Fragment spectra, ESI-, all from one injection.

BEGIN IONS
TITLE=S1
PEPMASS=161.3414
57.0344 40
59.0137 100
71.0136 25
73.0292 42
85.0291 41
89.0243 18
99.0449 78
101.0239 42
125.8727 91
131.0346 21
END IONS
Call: Not annotated. RT = 877 s Energy setting: 35.

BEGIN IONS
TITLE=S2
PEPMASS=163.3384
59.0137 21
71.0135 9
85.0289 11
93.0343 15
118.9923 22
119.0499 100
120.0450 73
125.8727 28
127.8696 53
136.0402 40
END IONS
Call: No confident match or formula. RT = 877 s Energy setting: 35.

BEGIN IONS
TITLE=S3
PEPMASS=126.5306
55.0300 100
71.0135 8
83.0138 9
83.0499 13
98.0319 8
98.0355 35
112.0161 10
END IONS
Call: Not annotated. RT = 877 s Energy setting: 35.

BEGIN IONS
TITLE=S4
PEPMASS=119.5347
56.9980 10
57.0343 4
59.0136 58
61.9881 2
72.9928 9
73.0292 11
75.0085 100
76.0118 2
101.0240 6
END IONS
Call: No annotation. RT = 878 s Energy setting: 35.

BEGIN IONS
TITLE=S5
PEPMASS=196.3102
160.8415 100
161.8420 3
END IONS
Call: Reads as inorganic or metal-containing ion. Estimated probability 0.80. RT = 878 s Energy setting: 35.

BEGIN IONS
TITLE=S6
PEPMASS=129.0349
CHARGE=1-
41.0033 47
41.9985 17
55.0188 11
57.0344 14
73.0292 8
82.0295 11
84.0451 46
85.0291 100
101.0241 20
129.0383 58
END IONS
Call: Unknown. RT = 878 s Energy setting: 35.

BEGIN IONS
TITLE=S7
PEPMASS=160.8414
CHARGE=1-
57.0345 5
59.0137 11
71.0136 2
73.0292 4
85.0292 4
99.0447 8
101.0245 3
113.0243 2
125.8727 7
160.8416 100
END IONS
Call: Not annotated. RT = 878 s Energy setting: 35.

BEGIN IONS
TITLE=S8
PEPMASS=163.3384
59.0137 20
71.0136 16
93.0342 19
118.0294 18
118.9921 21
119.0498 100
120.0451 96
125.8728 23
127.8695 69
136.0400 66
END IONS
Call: Unknown. RT = 878 s Energy setting: 35.

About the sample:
Instrument: Thermo Orbitrap Exploris 480
Study design: Urine metabolite profiling of men at baseline altitude and after a month at high altitude to find metabolic changes caused by hypobaric hypoxia.
Preparation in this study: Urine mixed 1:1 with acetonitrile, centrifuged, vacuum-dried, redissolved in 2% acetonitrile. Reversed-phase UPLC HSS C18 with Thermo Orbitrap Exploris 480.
Run type: pooled QC
Run details: material: Urine; chromatography: Reversed phase; ACQUITY UPLC HSS C18 (100 x 2.1mm,1.8um); sample source: Solvent Mixture
Study: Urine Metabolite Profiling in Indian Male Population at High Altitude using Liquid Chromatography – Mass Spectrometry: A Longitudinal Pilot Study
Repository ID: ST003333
